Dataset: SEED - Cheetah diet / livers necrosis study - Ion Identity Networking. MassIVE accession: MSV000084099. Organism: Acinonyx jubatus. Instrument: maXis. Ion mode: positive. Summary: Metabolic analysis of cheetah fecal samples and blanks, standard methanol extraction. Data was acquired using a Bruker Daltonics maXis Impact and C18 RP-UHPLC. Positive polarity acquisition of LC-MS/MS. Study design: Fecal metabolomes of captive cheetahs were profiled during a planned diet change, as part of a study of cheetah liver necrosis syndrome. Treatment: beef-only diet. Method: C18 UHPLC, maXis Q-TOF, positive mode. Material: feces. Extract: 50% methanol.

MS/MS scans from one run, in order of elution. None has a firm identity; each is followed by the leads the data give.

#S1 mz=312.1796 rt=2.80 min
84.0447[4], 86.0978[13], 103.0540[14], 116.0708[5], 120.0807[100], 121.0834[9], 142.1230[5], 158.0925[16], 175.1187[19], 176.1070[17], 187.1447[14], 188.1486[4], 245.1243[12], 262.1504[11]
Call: Low-mass fragments fit 120.0807 C8H10N+, 103.0540 C8H7+. Commonly read as 120.0807 (phenylalanine immonium), though other structures fit. Candidate ion formulas, none certain: C16H26NO5+ 0.10. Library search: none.

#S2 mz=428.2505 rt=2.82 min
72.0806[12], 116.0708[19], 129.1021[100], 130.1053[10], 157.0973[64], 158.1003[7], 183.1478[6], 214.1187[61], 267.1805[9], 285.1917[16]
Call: [M+H]+ of C19H33N5O6; a weak lead is CC(C)C(NC(=O)CN)C(=O)NCC(=O)NC(C(=O)N1CCCC1C(=O)O)C(C)C or something close to it. Class: Polypeptides. Estimated probability 0.61.
Chance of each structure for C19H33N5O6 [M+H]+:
CC(C)C(NC(=O)CN)C(=O)NCC(=O)NC(C(=O)N1CCCC1C(=O)O)C(C)C: 0.61
something else: 0.39
Fragment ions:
72.0806 = C4H10N+
116.0708 = C5H10NO2+
129.1021 = C6H13N2O+
157.0973 = C7H13N2O2+
214.1187 = C9H16N3O3+
267.1805 = C12H27O6+
285.1917 = C13H25N4O3+

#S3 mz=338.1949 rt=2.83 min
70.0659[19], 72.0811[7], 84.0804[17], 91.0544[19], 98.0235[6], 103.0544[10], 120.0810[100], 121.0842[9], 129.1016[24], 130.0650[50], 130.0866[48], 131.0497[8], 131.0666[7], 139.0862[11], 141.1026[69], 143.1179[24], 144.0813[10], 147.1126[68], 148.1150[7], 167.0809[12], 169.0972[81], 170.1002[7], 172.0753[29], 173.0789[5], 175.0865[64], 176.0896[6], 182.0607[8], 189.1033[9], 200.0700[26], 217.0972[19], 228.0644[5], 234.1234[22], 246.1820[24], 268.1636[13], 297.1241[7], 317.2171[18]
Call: Tentative composition C16H29NNaO5+. Another ion of the same compound would help confirm this.

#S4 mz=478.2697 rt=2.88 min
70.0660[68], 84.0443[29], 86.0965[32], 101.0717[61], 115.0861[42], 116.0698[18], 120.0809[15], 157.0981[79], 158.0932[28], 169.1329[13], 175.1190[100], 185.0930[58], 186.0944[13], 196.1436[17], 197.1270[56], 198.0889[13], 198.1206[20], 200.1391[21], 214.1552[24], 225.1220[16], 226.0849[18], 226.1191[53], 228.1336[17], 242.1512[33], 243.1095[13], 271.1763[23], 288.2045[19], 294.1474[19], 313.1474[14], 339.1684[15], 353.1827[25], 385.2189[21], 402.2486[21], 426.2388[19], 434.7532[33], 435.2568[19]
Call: Low-mass fragments fit 120.0809 C8H10N+, 115.0861 C5H11N2O+, 101.0717 C4H9N2O+, 86.0965 C5H12N+, 84.0443 C4H6NO+. Commonly read as 86.0965 (leucine or isoleucine immonium), 84.0443 (glutamate or glutamine fragment), though other structures fit. No formula scored well. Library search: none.

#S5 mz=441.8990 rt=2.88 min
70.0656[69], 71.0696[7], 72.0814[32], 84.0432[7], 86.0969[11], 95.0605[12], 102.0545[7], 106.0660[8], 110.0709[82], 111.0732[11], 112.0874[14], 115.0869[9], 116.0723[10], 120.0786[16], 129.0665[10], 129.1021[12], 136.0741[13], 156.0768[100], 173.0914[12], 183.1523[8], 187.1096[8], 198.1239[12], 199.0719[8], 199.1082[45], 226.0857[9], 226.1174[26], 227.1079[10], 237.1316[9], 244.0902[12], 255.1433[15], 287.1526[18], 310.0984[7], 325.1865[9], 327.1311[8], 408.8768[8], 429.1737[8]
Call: Low-mass fragments fit 156.0768 C6H10N3O2+, 129.1021 C6H13N2O+, 129.0665 C5H9N2O2+, 115.0869 C5H11N2O+, 110.0709 C5H8N3+, 102.0545 C4H8NO2+, 95.0605 C5H7N2+, 86.0969 C5H12N+, 72.0814 C4H10N+, 70.0656 C4H8N+. Commonly read as 110.0709 (histidine immonium), 70.0656 (proline immonium), though other structures fit. No formula scored well. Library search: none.

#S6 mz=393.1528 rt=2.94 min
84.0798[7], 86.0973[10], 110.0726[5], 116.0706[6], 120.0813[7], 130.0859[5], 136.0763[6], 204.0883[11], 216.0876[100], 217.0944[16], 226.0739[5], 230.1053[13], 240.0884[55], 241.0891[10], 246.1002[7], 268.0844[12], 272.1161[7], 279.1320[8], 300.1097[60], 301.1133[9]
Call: Tentatively COC(=O)NC(C(=O)OC)C(O)Cc1c(C)nc2n(C)c3nc[nH]c3c(=O)n12 (C16H20N6O6, [M+H]+). Estimated probability 0.63.
Chance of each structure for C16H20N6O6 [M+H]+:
COC(=O)NC(C(=O)OC)C(O)Cc1c(C)nc2n(C)c3nc[nH]c3c(=O)n12: 0.63
COC(=O)NC(CC(O)c1c(C)nc2n(C)c3nc[nH]c3c(=O)n12)C(=O)OC (in silico): 0.03
something else: 0.34
Fragment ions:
84.0798 = C5H10N+
86.0973 = C5H12N+
116.0706 = C5H10NO2+
120.0813 = C8H10N+
130.0859 = C6H12NO2+
136.0763 = C8H10NO+
204.0883 = C9H10N5O+
230.1053 = C13H14N2O2+•
240.0884 = C12H10N5O+
300.1097 = C14H14N5O3+

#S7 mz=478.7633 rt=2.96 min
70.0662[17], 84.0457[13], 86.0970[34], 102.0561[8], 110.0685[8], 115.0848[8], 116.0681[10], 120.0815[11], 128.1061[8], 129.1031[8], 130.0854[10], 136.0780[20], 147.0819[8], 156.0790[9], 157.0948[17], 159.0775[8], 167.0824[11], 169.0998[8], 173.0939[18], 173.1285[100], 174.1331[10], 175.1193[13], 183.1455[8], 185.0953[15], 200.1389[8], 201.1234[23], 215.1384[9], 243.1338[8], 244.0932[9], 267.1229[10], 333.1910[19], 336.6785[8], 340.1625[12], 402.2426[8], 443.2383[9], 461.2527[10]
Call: Low-mass fragments fit 173.1285 C8H17N2O2+, 86.0970 C5H12N+. Commonly read as 86.0970 (leucine or isoleucine immonium), though other structures fit. No formula scored well. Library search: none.

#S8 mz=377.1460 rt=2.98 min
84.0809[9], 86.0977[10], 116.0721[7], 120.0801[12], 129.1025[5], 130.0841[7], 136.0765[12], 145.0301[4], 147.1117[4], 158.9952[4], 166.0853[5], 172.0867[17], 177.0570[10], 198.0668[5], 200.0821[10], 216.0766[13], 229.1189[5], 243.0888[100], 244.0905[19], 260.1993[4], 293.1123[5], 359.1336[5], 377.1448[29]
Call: [M+H]+ of C17H20N4O6, probably Riboflavin, Cc1cc2nc3c(=O)[nH]c(=O)nc-3n(CC(O)C(O)C(O)CO)c2cc1C. Class: Pteridines and derivatives. Estimated probability 0.88.
Chance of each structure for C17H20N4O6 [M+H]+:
Riboflavin, Cc1cc2nc3c(=O)[nH]c(=O)nc-3n(CC(O)C(O)C(O)CO)c2cc1C: 0.88
something else: 0.12
Fragment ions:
84.0809 = C5H10N+
120.0801 = C8H10N+
129.1025 = C6H13N2O+
136.0765 = C8H10NO+
172.0867 = C10H10N3+
198.0668 = C11H8N3O+
200.0821 = C11H10N3O+
216.0766 = C11H10N3O2+
229.1189 = C10H17N2O4+
293.1123 = C14H17N2O5+
377.1448 = precursor

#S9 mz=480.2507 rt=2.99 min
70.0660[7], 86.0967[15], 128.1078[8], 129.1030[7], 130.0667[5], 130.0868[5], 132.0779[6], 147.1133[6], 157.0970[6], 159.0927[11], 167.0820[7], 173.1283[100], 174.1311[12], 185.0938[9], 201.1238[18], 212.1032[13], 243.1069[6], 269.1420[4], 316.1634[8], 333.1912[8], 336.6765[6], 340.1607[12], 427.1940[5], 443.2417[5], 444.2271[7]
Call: Low-mass fragments fit 173.1283 C8H17N2O2+, 167.0820 C8H11N2O2+, 157.0970 C7H13N2O2+, 147.1133 C6H15N2O2+, 130.0868 C6H12NO2+, 86.0967 C5H12N+. Commonly read as 86.0967 (leucine or isoleucine immonium), though other structures fit. No formula scored well. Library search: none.

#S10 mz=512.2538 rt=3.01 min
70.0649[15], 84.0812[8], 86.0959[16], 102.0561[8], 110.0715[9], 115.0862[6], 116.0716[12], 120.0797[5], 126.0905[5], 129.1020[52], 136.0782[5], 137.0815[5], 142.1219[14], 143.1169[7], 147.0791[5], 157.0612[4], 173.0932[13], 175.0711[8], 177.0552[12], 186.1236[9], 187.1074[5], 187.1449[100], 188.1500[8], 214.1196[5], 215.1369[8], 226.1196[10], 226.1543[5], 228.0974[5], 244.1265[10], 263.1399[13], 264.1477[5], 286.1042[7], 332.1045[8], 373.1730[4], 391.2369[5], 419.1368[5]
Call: Low-mass fragments fit 129.1020 C6H13N2O+, 115.0862 C5H11N2O+, 110.0715 C5H8N3+, 86.0959 C5H12N+, 84.0812 C5H10N+, 70.0649 C4H8N+. Commonly read as 86.0959 (leucine or isoleucine immonium), 70.0649 (proline immonium), though other structures fit. No formula scored well. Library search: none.

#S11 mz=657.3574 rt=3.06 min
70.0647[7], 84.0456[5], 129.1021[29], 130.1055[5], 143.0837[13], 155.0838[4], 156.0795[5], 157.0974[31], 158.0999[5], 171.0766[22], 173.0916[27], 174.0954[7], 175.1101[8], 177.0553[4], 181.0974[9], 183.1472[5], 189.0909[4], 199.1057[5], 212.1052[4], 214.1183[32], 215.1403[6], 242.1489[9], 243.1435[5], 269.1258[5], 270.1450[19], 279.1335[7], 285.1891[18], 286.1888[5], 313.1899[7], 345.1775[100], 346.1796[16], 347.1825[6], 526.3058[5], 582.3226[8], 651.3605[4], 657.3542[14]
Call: Tentative composition C28H49N8O10+. Estimated probability 0.66.
Fragment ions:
70.0647 = C4H8N+
129.1021 = C6H13N2O+
157.0974 = C7H13N2O2+
171.0766 = C7H11N2O3+
173.0916 = C7H13N2O3+
177.0553 = C10H9O3+
181.0974 = C9H13N2O2+
189.0909 = C12H13O2+
214.1183 = C9H16N3O3+
269.1258 = C12H13N8+
270.1450 = C12H20N3O4+
279.1335 = C14H19N2O4+
285.1891 = C8H25N6O5+
582.3226 = C26H44N7O8+
657.3542 = precursor

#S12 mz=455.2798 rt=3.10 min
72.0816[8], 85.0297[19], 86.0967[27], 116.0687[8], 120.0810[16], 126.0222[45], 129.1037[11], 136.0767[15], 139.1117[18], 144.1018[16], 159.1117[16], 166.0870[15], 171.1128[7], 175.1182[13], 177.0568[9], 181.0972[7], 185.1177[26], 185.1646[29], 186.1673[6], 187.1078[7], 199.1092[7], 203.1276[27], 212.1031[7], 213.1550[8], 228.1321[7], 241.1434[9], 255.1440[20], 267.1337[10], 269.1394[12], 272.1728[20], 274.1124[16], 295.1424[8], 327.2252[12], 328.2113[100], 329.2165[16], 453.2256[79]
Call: Low-mass fragments fit 171.1128 C8H15N2O2+, 166.0870 C9H12NO2+, 144.1018 C7H14NO2+, 139.1117 C9H15O+, 120.0810 C8H10N+, 86.0967 C5H12N+. Commonly read as 120.0810 (phenylalanine immonium), 86.0967 (leucine or isoleucine immonium), though other structures fit. No formula scored well. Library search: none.

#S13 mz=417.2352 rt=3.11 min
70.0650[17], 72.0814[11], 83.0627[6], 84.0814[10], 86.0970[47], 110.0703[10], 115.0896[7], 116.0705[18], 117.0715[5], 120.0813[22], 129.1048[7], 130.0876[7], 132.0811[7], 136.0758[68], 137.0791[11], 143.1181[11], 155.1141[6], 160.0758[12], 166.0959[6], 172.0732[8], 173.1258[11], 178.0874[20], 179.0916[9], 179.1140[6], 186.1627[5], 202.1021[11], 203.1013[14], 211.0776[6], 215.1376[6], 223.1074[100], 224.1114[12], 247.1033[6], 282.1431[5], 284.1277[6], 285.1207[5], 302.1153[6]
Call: Tentative composition C18H33N4O7+. This spectrum alone may not be enough to confirm it. Estimated probability 0.62.
Fragment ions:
70.0650 = C4H8N+
72.0814 = C4H10N+
84.0814 = C5H10N+
86.0970 = C5H12N+
116.0705 = C5H10NO2+
120.0813 = C8H10N+
132.0811 = C9H10N+
136.0758 = C8H10NO+
143.1181 = C7H15N2O+
160.0758 = C10H10NO+
179.1140 = C5H15N4O3+
223.1074 = C11H15N2O3+
247.1033 = C8H15N4O5+
284.1277 = C17H18NO3+

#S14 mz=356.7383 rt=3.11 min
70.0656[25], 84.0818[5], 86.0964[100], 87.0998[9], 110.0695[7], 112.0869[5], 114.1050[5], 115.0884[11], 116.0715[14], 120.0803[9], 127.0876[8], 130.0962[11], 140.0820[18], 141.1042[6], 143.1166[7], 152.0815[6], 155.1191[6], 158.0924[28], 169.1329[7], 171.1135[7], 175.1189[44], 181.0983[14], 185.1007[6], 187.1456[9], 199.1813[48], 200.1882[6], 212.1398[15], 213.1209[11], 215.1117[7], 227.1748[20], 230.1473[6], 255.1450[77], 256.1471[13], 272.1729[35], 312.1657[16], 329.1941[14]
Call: Low-mass fragments fit 152.0815 C7H10N3O+, 140.0820 C6H10N3O+, 120.0803 C8H10N+, 112.0869 C5H10N3+, 86.0964 C5H12N+, 70.0656 C4H8N+. Commonly read as 86.0964 (leucine or isoleucine immonium), 70.0656 (proline immonium), though other structures fit. No formula scored well. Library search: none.

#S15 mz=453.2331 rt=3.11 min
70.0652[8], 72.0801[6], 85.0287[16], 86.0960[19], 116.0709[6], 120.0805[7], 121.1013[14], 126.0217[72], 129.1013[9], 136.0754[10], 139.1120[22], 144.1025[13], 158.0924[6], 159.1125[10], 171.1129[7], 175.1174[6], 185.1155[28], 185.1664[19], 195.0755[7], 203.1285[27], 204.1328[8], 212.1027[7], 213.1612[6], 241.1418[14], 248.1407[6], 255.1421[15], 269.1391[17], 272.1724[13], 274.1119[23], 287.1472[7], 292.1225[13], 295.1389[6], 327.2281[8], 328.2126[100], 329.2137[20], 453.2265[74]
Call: Low-mass fragments fit 171.1129 C8H15N2O2+, 159.1125 C7H15N2O2+, 158.0924 C6H12N3O2+, 144.1025 C7H14NO2+, 139.1120 C9H15O+, 121.1013 C9H13+, 120.0805 C8H10N+, 116.0709 C5H10NO2+, 86.0960 C5H12N+, 85.0287 C4H5O2+, 70.0652 C4H8N+. Commonly read as 86.0960 (leucine or isoleucine immonium), though other structures fit. No formula scored well. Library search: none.

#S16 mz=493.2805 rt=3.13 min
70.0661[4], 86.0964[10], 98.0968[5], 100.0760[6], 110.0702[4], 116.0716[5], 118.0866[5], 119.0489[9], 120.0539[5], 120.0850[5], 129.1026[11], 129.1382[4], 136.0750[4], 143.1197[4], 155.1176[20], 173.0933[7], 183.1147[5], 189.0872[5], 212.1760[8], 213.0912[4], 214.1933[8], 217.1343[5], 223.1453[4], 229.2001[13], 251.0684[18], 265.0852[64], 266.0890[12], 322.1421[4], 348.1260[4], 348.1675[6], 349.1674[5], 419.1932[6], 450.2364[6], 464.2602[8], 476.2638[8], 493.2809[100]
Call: [M+H]+ of C28H36N4O4; a weak lead is O=C1CC2NCCCNCCCCN(CCCN1)C(=O)C1c3c(cccc32)OC1c1ccc(O)cc1 or something close to it. Estimated probability 0.50.
Chance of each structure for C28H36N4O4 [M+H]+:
O=C1C2c3cc(ccc3OC2c2ccc(O)cc2)C2CC(O)=NCCCN1CCCCNCCCN2: 0.27
O=C1CC2NCCCNCCCCN(CCCN1)C(=O)C=Cc1ccc(O)c(c1)Oc1ccc2cc1: 0.15
O=C1CC2NCCCNCCCCN(CCCN1)C(=O)C1c3c(cccc32)OC1c1ccc(O)cc1: 0.14
something else: 0.44
Fragment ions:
70.0661 = C4H8N+
86.0964 = C5H12N+
98.0968 = C6H12N+
100.0760 = C5H10NO+
116.0716 = C5H10NO2+
118.0866 = C5H12NO2+
119.0489 = C8H7O+
129.1026 = C6H13N2O+
129.1382 = C7H17N2+
136.0750 = C8H10NO+
155.1176 = C8H15N2O+
189.0872 = C7H13N2O4+
212.1760 = C11H22N3O+
213.0912 = C14H13O2+
217.1343 = C13H17N2O+
251.0684 = C14H9N3O2+•
265.0852 = C17H13O3+
493.2809 = precursor
